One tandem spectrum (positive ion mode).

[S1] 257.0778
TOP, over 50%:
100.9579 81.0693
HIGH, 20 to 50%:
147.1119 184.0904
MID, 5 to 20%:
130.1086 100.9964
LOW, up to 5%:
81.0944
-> Fragments with one fitting formula: 147.1119 C6H15N2O2+, 81.0693 C6H9+. It comes off at 11.3 min.

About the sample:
Sample origin: Aspergillus section Flavi
Instrument: Agilent Quadrupole Time-of-Flight LC/MS
Study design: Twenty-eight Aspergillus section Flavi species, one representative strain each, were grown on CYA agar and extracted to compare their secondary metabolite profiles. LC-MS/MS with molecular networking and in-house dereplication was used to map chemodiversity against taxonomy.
Extract: isopropanol:ethyl acetate (1:3) with 1% formic acid
Material: agar culture plugs
Medium: Czapek yeast agar (CYA)
Time: 7 days
Data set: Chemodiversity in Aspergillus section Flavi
